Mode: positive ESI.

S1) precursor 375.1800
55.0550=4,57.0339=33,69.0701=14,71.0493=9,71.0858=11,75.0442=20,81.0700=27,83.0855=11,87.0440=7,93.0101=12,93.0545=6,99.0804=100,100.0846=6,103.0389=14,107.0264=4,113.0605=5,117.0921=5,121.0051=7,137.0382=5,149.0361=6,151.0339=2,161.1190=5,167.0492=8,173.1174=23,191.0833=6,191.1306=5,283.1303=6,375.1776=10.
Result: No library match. No formula scored well. By mass alone: 113.0605 C6H9O2+, 103.0389 C4H7O3+, 93.0545 C3H9O3+, 87.0440 C4H7O2+, 83.0855 C6H11+, 81.0700 C6H9+, 75.0442 C3H7O2+, 71.0858 C5H11+, 71.0493 C4H7O+, 69.0701 C5H9+, 57.0339 C3H5O+. Observed at 137 s.

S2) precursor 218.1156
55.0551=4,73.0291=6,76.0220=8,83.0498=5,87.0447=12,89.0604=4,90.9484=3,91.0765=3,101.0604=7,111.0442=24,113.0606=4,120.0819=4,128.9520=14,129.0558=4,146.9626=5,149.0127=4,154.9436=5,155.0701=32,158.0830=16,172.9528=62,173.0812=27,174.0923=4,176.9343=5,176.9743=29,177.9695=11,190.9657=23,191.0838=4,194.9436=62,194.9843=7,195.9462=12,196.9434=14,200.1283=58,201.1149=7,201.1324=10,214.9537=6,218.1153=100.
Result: Best ion formula, uncertain: C11H17NNaO2+. This ion alone may not settle the call. Much of the strong signal is not assigned to this ion. Observed at 138 s.

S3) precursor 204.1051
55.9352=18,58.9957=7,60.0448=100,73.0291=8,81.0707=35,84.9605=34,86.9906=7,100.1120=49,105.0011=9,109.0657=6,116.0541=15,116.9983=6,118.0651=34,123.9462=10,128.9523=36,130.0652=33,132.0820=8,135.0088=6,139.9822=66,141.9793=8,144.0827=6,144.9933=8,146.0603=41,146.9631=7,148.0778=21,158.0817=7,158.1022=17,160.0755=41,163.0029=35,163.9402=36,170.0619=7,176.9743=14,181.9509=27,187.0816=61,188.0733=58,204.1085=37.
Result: The ion is C9H18NO2S+. A better scan would help confirm this. Observed at 138 s.

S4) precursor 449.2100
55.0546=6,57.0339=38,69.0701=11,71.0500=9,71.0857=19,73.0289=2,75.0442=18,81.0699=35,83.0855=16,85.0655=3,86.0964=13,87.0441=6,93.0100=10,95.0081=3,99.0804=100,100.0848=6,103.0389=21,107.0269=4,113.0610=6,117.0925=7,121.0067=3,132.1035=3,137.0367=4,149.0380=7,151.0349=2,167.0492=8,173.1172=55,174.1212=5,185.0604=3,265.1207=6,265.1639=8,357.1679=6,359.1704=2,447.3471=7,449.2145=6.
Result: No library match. No formula scored well. By mass alone: 103.0389 C4H7O3+, 87.0441 C4H7O2+, 86.0964 C5H12N+, 83.0855 C6H11+, 81.0699 C6H9+, 75.0442 C3H7O2+, 71.0857 C5H11+, 71.0500 C4H7O+, 69.0701 C5H9+, 57.0339 C3H5O+, 55.0546 C4H7+. Observed at 140 s.

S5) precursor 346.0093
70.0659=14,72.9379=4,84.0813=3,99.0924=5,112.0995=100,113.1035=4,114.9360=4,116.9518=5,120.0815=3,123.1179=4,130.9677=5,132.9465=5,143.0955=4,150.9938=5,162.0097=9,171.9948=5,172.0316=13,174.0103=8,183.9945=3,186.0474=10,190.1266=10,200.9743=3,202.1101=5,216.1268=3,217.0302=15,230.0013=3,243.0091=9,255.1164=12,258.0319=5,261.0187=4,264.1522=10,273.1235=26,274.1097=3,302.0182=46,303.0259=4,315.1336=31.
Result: Probably not a sample metabolite as such: iron adduct ion, FeC10H14N2O8+. A better scan would help confirm this. Observed at 140 s.

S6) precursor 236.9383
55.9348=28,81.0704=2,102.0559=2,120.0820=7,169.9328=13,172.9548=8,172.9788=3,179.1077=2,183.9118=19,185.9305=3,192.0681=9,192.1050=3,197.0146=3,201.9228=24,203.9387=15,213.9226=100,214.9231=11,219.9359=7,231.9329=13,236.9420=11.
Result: Reads as inorganic or metal-containing ion. Observed at 141 s.

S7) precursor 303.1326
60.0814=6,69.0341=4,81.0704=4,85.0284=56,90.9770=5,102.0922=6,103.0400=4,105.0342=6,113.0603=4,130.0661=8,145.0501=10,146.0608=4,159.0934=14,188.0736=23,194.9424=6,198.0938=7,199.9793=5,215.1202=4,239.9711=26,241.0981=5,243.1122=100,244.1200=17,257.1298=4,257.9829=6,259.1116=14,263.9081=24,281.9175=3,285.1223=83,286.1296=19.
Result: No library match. Formula candidates: C16H19N2O4+ (58% of fragment height). Top candidate: [M+H]+ of C16H18N2O4. Assuming C16H19N2O4+: main product ions: 285.1223 C16H17N2O3+, 243.1122 C14H15N2O2+, 241.0981 C14H13N2O2+, 145.0501 C6H9O4+, 105.0342 C7H5O+, 102.0922 C5H12NO+, 85.0284 C4H5O2+, 81.0704 C6H9+, 60.0814 C3H10N+. Precursor loses H2O to 285.1223, C2H4O2 to 243.1122. Observed at 141 s.

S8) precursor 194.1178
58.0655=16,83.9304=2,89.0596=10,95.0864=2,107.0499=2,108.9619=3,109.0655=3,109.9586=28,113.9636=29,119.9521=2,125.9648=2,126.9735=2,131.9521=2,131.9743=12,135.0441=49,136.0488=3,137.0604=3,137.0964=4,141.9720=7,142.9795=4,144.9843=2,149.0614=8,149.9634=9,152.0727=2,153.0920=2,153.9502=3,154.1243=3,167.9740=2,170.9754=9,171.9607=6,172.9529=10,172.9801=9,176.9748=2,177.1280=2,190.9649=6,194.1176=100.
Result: Best ion formula, uncertain: C11H16NO2+. Observed at 142 s.

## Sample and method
Source: Homo sapiens
Mass spectrometer: Q Exactive
Preparation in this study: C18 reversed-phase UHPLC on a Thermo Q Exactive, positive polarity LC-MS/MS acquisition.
Method: C18 RP-UHPLC, positive mode, Q Exactive
Material: blood plasma
Study: ONR HumanStudy
